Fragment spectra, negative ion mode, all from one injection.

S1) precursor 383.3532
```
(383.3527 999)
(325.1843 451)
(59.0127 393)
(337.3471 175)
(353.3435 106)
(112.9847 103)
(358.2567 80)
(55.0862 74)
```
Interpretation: The ion is C24H47O3-. Elutes at 21.4 min. Collision energy 30.

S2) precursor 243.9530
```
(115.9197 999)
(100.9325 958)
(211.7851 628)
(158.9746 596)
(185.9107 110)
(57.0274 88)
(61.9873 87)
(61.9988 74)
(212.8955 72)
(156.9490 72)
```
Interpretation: Likely inorganic or metal-containing ion. Confidence 0.80. Elutes at 21.5 min. Collision energy 30.

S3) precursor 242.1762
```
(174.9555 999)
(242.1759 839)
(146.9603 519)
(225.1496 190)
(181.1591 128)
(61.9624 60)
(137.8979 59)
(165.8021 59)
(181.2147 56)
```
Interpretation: Ion formula probably C13H24NO3-. The call may need more than this one scan. Some main peaks are unassigned, so the spectrum may be mixed. Elutes at 21.4 min. Collision energy 30.

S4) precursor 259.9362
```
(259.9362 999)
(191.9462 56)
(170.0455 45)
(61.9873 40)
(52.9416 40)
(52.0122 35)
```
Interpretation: Likely inorganic or metal-containing ion. Confidence 0.65. Elutes at 21.4 min. Collision energy 30.

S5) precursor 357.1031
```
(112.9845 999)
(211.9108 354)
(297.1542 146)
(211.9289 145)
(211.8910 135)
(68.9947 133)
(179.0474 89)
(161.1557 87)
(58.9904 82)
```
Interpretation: Ion formula probably C11H18N4NaO8-. This ion alone may not settle the call. Confidence 0.67. Elutes at 21.4 min. Collision energy 30.
Annotated peaks: 68.9947: CH2NaO2- | 112.9845: C2H2NaO4-

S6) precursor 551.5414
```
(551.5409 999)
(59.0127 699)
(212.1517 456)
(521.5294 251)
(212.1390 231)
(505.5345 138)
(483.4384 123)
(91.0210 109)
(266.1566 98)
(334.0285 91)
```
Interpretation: The ion is C36H71O3-. A better scan would help confirm this. Elutes at 21.5 min. Collision energy 30.

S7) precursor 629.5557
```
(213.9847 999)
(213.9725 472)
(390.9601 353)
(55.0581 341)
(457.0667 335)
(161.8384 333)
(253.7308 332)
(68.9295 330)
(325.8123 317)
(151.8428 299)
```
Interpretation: Likely inorganic or metal-containing ion. Confidence 0.65. Elutes at 21.6 min. Collision energy 30.

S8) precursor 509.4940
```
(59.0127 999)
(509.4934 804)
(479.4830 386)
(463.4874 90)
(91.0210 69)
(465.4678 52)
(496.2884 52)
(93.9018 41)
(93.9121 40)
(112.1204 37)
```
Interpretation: Ion formula probably C33H65O3-. Elutes at 21.4 min. Collision energy 30.

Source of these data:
MS platform: Thermo Q Exactive HF-X Orbitrap
Preparation in this study: Plasma fractionated by FPLC (Superose 6); lipids extracted with MTBE/methanol/water with SPLASH internal standard; reversed-phase C30 LC-MS, Q Exactive HF-X, polarity switching, 200-1400 m/z.
Method: reversed phase C30, polarity switching
Run type: pooled QC
Sample metadata: material: Blood (plasma); chromatography: Reversed phase; Thermo Accucore C30 (150 x 2.1 mm, 2.6 µm); sec fraction: QC Pool
Dataset: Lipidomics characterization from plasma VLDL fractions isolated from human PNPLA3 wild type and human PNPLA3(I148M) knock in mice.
